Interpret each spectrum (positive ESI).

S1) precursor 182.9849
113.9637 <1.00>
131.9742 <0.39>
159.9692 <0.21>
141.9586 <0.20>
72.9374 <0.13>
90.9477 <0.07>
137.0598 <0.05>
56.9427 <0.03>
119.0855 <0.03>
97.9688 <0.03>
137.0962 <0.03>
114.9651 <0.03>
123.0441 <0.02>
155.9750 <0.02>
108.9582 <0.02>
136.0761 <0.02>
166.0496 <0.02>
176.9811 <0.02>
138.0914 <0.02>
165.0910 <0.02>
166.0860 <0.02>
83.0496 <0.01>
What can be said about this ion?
Reads as inorganic or metal-containing ion. Observed at 1.1 min.

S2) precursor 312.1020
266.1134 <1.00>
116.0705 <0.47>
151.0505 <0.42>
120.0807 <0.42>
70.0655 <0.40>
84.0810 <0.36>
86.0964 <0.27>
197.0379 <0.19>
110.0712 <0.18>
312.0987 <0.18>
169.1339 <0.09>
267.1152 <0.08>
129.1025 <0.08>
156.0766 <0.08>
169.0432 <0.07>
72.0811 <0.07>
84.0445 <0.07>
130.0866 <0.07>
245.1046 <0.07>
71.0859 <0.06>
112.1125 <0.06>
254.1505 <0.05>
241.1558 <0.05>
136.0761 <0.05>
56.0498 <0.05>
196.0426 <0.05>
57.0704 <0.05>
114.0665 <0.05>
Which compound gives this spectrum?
Ion formula probably C13H18N3O4S+. Observed at 1.3 min.
Annotated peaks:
56.0498 C3H6N+
57.0704 C4H9+
70.0655 C4H8N+
71.0859 C5H11+
72.0811 C4H10N+
84.0445 C4H6NO+
84.0810 C5H10N+
86.0964 C5H12N+
110.0712 C5H8N3+
112.1125 C7H14N+ loss of C6H4N2O4S
114.0665 C4H8N3O+ loss of C9H10O3S
116.0705 C5H10NO2+ loss of C8H8N2O2S
120.0807 C8H10N+ loss of C5H8N2O4S
129.1025 C6H13N2O+ loss of C7H5NO3S
130.0866 C6H12NO2+ loss of C7H6N2O2S
136.0761 C8H10NO+ loss of C5H8N2O3S
151.0505 C7H7N2O2+ loss of C6H11NO2S
156.0766 C6H10N3O2+ loss of C7H8O2S
169.0432 C7H9N2OS+ loss of C6H9NO3
196.0426 C9H10NO2S+ loss of C4H8N2O2
197.0379 C8H9N2O2S+ loss of C5H9NO2
266.1134 C12H16N3O4+ loss of CH2S
312.0987 C13H18N3O4S+ precursor

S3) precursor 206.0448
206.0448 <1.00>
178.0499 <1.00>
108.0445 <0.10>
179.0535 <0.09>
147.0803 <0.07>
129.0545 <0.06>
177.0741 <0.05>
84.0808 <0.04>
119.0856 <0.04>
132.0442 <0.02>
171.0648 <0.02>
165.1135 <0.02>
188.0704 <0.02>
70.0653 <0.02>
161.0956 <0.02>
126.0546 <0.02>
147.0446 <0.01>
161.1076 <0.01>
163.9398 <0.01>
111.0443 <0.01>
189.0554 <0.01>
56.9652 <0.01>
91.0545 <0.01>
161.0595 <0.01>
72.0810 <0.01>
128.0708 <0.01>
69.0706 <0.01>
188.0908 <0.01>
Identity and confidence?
[M+H]+ of C10H7NO4, probably xanthurenic acid, O=C(O)c1cc(O)c2cccc(O)c2n1. Observed at 1.1 min.
Chance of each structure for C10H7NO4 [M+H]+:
xanthurenic acid, O=C(O)c1cc(O)c2cccc(O)c2n1 (86%)
none of these (14%)
Annotated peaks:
108.0445 C6H6NO+ loss of C4H2O3
178.0499 C9H8NO3+ loss of CO
206.0448 C10H8NO4+ precursor

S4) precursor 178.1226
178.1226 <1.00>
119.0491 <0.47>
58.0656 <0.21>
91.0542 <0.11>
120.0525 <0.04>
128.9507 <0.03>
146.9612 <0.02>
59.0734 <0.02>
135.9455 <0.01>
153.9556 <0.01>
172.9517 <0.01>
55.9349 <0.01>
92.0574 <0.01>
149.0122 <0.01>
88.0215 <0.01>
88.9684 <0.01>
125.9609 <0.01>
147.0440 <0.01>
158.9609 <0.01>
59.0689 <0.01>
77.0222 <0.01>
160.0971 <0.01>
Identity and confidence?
[M]+ of C11H16NO, probably trimethyl(phenacyl)azanium, C[N+](C)(C)CC(=O)c1ccccc1. This scan alone may not settle the call. Observed at 1.2 min.
Chance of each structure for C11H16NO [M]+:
trimethyl(phenacyl)azanium, C[N+](C)(C)CC(=O)c1ccccc1 (72%)
none of these (28%)
Annotated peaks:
58.0656 C3H8N+ dimethyliminium
91.0542 C7H7+ loss of C4H9NO
119.0491 C8H7O+ loss of C3H9N
178.1226 C11H16NO+ precursor

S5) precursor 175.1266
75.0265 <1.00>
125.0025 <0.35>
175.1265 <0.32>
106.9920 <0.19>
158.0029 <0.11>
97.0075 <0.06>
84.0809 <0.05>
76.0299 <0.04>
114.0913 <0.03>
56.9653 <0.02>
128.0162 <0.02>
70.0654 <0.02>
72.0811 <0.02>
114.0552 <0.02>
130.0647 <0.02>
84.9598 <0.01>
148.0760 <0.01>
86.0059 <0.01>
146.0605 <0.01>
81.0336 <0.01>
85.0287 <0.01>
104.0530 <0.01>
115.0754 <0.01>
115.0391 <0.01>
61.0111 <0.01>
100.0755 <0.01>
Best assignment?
Likely formula C8H18N2S ([M+H]+, ion C8H19N2S+). Observed at 1.1 min.
Chance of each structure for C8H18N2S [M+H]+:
N-(2-methylsulfanylethyl)piperidin-4-amine, CSCCNC1CCNCC1 (39%)
none of these (61%)
Annotated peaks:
75.0265 C3H7S+ loss of C5H12N2
84.0809 C5H10N+ loss of C3H9NS
175.1265 C8H19N2S+ precursor

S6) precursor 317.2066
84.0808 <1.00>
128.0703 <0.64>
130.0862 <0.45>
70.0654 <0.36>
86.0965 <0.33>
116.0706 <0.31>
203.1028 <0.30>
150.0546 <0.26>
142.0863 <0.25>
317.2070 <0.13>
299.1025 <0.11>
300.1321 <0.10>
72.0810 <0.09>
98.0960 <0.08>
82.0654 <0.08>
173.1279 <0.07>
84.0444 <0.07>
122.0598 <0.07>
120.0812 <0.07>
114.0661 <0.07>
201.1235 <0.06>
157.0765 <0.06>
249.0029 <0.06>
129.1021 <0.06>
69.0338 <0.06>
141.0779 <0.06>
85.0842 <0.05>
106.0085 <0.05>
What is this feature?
Likely formula C15H28N2O5 ([M+H]+, ion C15H29N2O5+). Observed at 1.2 min.
Annotated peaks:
69.0338 C4H5O+
70.0654 C4H8N+
72.0810 C4H10N+
82.0654 C5H8N+
84.0444 C4H6NO+
84.0808 C5H10N+
86.0965 C5H12N+
98.0960 C6H12N+
116.0706 C5H10NO2+
120.0812 C8H10N+ loss of C7H19NO5
122.0598 C7H8NO+ loss of C8H21NO4
128.0703 C6H10NO2+ loss of C9H19NO3
129.1021 C6H13N2O+ loss of C9H16O4
130.0862 C6H12NO2+ loss of C9H17NO3
142.0863 C7H12NO2+ loss of C8H17NO3
150.0546 C8H8NO2+ loss of C7H21NO3
157.0765 C10H9N2+ loss of C5H20O5
173.1279 C8H17N2O2+ loss of C7H12O3
201.1235 C9H17N2O3+ loss of C6H12O2
203.1028 C8H15N2O4+ loss of C7H14O
317.2070 C15H29N2O5+ precursor

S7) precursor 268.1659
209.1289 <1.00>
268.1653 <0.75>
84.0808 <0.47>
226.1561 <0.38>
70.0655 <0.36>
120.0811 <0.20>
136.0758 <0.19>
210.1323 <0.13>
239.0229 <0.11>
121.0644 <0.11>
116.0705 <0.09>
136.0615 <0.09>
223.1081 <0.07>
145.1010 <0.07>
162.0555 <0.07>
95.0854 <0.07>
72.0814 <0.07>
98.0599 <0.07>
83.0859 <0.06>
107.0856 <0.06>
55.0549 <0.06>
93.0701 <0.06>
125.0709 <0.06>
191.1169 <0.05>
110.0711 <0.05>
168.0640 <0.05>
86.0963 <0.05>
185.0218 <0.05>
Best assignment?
Ion formula probably C13H22N3O3+. Observed at 1.3 min.
Annotated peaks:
55.0549 C4H7+
70.0655 C4H8N+ loss of C9H14N2O3
72.0814 C4H10N+ loss of C9H12N2O3
83.0859 C6H11+ loss of C7H11N3O3
84.0808 C5H10N+ loss of C8H12N2O3
86.0963 C5H12N+ loss of C8H10N2O3
93.0701 C7H9+ loss of C6H13N3O3
95.0854 C7H11+ loss of C6H11N3O3
98.0599 C5H8NO+ loss of C8H14N2O2
107.0856 C8H11+ loss of C5H11N3O3
110.0711 C5H8N3+ loss of C8H14O3
116.0705 C5H10NO2+ loss of C8H12N2O
120.0811 C8H10N+ loss of C5H12N2O3
121.0644 C8H9O+ loss of C5H13N3O2
125.0709 C6H9N2O+ loss of C7H13NO2
136.0758 C8H10NO+ loss of C5H12N2O2
145.1010 C11H13+ loss of C2H9N3O3
191.1169 C11H15N2O+ loss of C2H7NO2
209.1289 C11H17N2O2+ loss of C2H5NO
223.1081 C11H15N2O3+ loss of C2H7N
268.1653 C13H22N3O3+ precursor

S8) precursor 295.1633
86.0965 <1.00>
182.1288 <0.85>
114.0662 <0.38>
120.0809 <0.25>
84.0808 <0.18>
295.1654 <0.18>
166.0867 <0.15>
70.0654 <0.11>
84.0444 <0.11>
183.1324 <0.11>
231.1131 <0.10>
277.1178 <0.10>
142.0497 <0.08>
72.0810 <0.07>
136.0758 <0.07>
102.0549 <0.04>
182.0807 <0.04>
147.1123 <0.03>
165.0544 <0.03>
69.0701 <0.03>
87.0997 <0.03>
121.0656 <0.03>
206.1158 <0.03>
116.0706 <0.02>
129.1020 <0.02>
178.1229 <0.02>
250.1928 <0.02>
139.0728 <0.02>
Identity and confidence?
Likely H-Leu-Tyr-OH, CC(C)CC(N)C(=O)NC(Cc1ccc(O)cc1)C(=O)O or a close isomer (C15H22N2O4, [M+H]+). Likely class: Carboxylic acids and derivatives. Observed at 1.1 min.
Annotated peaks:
70.0654 C4H8N+
72.0810 C4H10N+
84.0444 C4H6NO+
84.0808 C5H10N+
86.0965 C5H12N+
102.0549 C4H8NO2+ loss of C11H15NO2
120.0809 C8H10N+ loss of C7H13NO4
136.0758 C8H10NO+ loss of C7H13NO3
142.0497 C6H8NO3+ loss of C9H15NO
166.0867 C9H12NO2+ loss of C6H11NO2
231.1131 C13H15N2O2+ loss of C2H8O2
295.1654 C15H23N2O4+ precursor

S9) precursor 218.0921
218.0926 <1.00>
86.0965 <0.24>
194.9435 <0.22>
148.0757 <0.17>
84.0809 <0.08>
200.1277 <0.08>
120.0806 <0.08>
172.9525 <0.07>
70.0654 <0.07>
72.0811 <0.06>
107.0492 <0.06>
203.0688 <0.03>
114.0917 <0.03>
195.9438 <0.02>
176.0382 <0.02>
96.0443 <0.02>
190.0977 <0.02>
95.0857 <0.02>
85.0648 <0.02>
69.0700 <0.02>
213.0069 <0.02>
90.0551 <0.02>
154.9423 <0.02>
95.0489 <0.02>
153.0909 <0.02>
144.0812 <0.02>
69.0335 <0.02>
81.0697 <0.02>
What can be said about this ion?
Ion formula C11H12N3O2+; adduct and structure open. This scan alone may not settle the call. Observed at 1.3 min.

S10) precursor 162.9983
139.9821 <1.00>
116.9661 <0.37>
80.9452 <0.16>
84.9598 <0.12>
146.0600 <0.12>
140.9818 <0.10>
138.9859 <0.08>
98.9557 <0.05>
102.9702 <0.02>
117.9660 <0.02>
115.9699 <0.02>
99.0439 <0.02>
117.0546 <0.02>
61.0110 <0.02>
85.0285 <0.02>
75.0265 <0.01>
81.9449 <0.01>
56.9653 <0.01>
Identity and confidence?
Reads as inorganic or metal-containing ion. Observed at 1.3 min.

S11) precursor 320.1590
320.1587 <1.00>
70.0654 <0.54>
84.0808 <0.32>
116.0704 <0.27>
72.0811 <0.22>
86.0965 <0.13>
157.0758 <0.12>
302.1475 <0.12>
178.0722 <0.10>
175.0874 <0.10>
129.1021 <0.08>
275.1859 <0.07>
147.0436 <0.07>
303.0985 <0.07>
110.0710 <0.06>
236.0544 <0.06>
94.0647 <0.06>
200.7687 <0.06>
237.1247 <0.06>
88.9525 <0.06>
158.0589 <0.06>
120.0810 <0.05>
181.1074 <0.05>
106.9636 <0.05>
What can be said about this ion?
Ion formula probably C16H22N3O4+. This scan alone may not settle the call. Observed at 1.2 min.
Annotated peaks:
70.0654 C4H8N+
72.0811 C4H10N+
84.0808 C5H10N+
86.0965 C5H12N+
94.0647 C6H8N+
110.0710 C5H8N3+
116.0704 C5H10NO2+
120.0810 C8H10N+
129.1021 C6H13N2O+ loss of C10H9NO3
147.0436 C9H7O2+ loss of C7H15N3O2
157.0758 C10H9N2+ loss of C6H13NO4
175.0874 C10H11N2O+ loss of C6H11NO3
237.1247 C12H17N2O3+ loss of C4H5NO
320.1587 C16H22N3O4+ precursor

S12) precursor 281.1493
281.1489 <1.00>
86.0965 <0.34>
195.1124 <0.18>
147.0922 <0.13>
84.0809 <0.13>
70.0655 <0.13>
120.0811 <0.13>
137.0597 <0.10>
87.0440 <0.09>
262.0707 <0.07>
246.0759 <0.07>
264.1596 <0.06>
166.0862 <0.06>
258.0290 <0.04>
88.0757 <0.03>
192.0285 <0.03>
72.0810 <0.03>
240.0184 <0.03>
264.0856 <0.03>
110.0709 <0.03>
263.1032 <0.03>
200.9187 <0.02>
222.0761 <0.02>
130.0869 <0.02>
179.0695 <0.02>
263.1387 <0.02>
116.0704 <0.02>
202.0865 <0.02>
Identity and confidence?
Ion formula probably C14H21N2O4+. Observed at 1.3 min.
Annotated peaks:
70.0655 C4H8N+
72.0810 C4H10N+
84.0809 C5H10N+ loss of C9H11NO4
86.0965 C5H12N+ loss of C9H9NO4
87.0440 C4H7O2+ loss of C10H14N2O2
88.0757 C4H10NO+ loss of C10H11NO3
116.0704 C5H10NO2+ loss of C9H11NO2
120.0811 C8H10N+ loss of C6H11NO4
130.0869 C6H12NO2+ loss of C8H9NO2
137.0597 C8H9O2+ loss of C6H12N2O2
147.0922 C9H11N2+ loss of C5H10O4
166.0862 C9H12NO2+ loss of C5H9NO2
179.0695 C10H11O3+ loss of C4H10N2O
195.1124 C10H15N2O2+ loss of C4H6O2
202.0865 C12H12NO2+ loss of C2H9NO2
222.0761 C11H12NO4+ loss of C3H9N
263.1387 C14H19N2O3+ loss of H2O
281.1489 C14H21N2O4+ precursor

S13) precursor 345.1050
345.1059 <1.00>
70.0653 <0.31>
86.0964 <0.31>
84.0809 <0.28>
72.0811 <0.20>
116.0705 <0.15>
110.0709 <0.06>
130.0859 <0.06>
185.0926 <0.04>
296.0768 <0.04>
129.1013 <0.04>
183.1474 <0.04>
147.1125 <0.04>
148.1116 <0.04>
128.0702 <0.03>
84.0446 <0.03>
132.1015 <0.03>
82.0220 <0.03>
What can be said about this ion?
Ion formula probably C15H18N2NaO6+. This ion alone may not settle the call. Observed at 1.3 min.
Annotated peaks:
70.0653 C4H8N+
72.0811 C4H10N+
84.0446 C4H6NO+
84.0809 C5H10N+
86.0964 C5H12N+
116.0705 C5H10NO2+
128.0702 C6H10NO2+
129.1013 C6H13N2O+
130.0859 C6H12NO2+
132.1015 C6H14NO2+
148.1116 C10H14N+ loss of C5H4NNaO6
345.1059 C15H18N2NaO6+ precursor

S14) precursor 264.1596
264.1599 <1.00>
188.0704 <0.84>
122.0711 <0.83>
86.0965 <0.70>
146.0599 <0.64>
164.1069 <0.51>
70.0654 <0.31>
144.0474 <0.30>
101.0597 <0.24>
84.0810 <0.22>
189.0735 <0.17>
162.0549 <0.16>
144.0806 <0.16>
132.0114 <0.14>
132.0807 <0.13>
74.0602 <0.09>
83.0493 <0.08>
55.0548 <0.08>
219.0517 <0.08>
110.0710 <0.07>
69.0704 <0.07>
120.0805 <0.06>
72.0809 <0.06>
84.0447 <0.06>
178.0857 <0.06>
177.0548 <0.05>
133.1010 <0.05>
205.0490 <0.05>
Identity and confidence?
Ion formula C15H22NO3+; adduct and structure open. Observed at 1.1 min.
Annotated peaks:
55.0548 C4H7+
69.0704 C5H9+ loss of C10H13NO3
70.0654 C4H8N+ loss of C11H14O3
72.0809 C4H10N+ loss of C11H12O3
74.0602 C3H8NO+ loss of C12H14O2
83.0493 C5H7O+ loss of C10H15NO2
84.0447 C4H6NO+ loss of C11H16O2
84.0810 C5H10N+ loss of C10H12O3
86.0965 C5H12N+ loss of C10H10O3
101.0597 C5H9O2+ loss of C10H13NO
120.0805 C8H10N+ loss of C7H12O3
132.0807 C9H10N+ loss of C6H12O3
144.0806 C10H10N+ loss of C5H12O3
146.0599 C9H8NO+ loss of C6H14O2
162.0549 C9H8NO2+ loss of C6H14O
164.1069 C10H14NO+ loss of C5H8O2
177.0548 C10H9O3+ loss of C5H13N
178.0857 C10H12NO2+ loss of C5H10O
264.1599 C15H22NO3+ precursor

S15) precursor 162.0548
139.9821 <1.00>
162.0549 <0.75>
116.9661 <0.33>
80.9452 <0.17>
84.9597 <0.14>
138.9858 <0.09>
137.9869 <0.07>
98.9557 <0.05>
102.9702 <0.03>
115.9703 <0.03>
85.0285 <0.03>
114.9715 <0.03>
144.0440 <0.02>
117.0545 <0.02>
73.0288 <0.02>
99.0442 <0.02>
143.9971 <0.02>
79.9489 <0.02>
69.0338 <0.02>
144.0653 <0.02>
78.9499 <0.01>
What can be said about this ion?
Reads as magnesium adduct ion (MgC3H12N3OS+). Observed at 1.1 min.

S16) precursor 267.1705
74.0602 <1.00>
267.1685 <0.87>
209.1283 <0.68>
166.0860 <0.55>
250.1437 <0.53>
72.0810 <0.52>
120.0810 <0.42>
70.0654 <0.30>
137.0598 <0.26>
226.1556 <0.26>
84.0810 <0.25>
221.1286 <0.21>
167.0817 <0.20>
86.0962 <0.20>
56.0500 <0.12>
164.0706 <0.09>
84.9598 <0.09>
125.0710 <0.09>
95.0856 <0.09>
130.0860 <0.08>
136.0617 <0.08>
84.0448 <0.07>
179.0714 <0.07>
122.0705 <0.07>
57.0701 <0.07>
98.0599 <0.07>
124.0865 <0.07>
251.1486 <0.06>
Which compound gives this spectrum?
Ion formula C14H23N2O3+; adduct and structure open. Likely class: Phenols. This scan alone may not settle the call. Observed at 1.1 min.
Annotated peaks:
56.0500 C3H6N+
57.0701 C4H9+
70.0654 C4H8N+ loss of C10H15NO3
72.0810 C4H10N+ loss of C10H13NO3
74.0602 C3H8NO+ loss of C11H15NO2
84.0448 C4H6NO+ loss of C10H17NO2
84.0810 C5H10N+ loss of C9H13NO3
86.0962 C5H12N+ loss of C9H11NO3
95.0856 C7H11+ loss of C7H12N2O3
98.0599 C5H8NO+ loss of C9H15NO2
120.0810 C8H10N+ loss of C6H13NO3
125.0710 C6H9N2O+ loss of C8H14O2
130.0860 C6H12NO2+ loss of C8H11NO
137.0598 C8H9O2+ loss of C6H14N2O
164.0706 C9H10NO2+ loss of C5H13NO
166.0860 C9H12NO2+ loss of C5H11NO
167.0817 C8H11N2O2+ loss of C6H12O
179.0714 C10H11O3+ loss of C4H12N2
209.1283 C11H17N2O2+ loss of C3H6O
221.1286 C12H17N2O2+ loss of C2H6O
250.1437 C14H20NO3+ loss of NH3
267.1685 C14H23N2O3+ precursor

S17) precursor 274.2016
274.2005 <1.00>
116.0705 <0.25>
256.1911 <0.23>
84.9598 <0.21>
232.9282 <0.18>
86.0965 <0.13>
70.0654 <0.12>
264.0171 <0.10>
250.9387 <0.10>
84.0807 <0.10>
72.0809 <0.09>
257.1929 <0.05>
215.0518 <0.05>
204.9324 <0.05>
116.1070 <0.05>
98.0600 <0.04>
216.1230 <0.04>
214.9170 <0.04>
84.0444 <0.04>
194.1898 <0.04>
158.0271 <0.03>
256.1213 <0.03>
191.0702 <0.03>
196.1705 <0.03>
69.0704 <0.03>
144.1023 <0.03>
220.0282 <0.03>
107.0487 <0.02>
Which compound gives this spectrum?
Likely formula C14H27NO4 ([M+H]+, ion C14H28NO4+). Observed at 1.2 min.
Annotated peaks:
69.0704 C5H9+
70.0654 C4H8N+
72.0809 C4H10N+
84.0444 C4H6NO+ loss of C10H22O3
84.0807 C5H10N+ loss of C9H18O4
86.0965 C5H12N+ loss of C9H16O4
98.0600 C5H8NO+ loss of C9H20O3
107.0487 C7H7O+ loss of C7H21NO3
116.0705 C5H10NO2+ loss of C9H18O2
116.1070 C6H14NO+ loss of C8H14O3
144.1023 C7H14NO2+ loss of C7H14O2
194.1898 C13H24N+ loss of CH4O4
196.1705 C12H22NO+ loss of C2H6O3
216.1230 C10H18NO4+ loss of C4H10
256.1911 C14H26NO3+ loss of H2O
274.2005 C14H28NO4+ precursor

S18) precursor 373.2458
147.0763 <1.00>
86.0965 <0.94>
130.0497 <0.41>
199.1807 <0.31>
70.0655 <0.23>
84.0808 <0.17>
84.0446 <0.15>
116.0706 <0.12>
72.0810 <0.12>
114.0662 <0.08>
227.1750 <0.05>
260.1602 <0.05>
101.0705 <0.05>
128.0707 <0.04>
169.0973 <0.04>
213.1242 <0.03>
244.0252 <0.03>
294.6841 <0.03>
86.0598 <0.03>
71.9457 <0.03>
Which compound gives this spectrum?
Tentatively Ile-Ile-Gln, CCC(C)C(N)C(=O)NC(C(=O)NC(CCC(N)=O)C(=O)O)C(C)CC or a related isomer (C17H32N4O5, [M+H]+). Observed at 1.3 min.
Chance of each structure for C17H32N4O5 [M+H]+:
Ile-Ile-Gln, CCC(C)C(N)C(=O)NC(C(=O)NC(CCC(N)=O)C(=O)O)C(C)CC (12%)
Ile-Leu-Gln, CCC(C)C(N)C(=O)NC(CC(C)C)C(=O)NC(CCC(N)=O)C(=O)O (4%)
Leu-Leu-Gln, CC(C)CC(N)C(=O)NC(CC(C)C)C(=O)NC(CCC(N)=O)C(=O)O (3%)
none of these (81%)
Annotated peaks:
70.0655 C4H8N+
72.0810 C4H10N+
84.0446 C4H6NO+
84.0808 C5H10N+
86.0965 C5H12N+
101.0705 C4H9N2O+
114.0662 C4H8N3O+
116.0706 C5H10NO2+
130.0497 C5H8NO3+
147.0763 C5H11N2O3+
199.1807 C11H23N2O+ loss of C6H10N2O4
227.1750 C12H23N2O2+ loss of C5H10N2O3
260.1602 C11H22N3O4+ loss of C6H11NO

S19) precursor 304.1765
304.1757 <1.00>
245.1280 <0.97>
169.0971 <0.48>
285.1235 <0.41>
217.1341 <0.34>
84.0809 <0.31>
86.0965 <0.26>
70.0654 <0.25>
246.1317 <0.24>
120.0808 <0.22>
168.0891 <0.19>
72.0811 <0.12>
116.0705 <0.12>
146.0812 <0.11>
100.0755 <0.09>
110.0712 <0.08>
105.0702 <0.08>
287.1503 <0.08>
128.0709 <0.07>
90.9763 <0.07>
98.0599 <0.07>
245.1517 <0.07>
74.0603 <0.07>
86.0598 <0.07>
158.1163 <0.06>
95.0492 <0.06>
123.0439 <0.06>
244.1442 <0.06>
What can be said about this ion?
Ion formula C14H26NO6+; adduct and structure open. This scan alone may not settle the call. Observed at 1.3 min.

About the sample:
Organism: Mus musculus
MS platform: Q Exactive
Study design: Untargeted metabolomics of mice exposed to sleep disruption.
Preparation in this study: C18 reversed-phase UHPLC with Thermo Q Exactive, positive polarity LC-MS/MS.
Strain: C57BL/6N
Method: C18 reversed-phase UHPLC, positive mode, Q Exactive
Treatment: sleep disruption (group not specified)
Title: ONR MouseStudy
Keywords: Sleep disruption
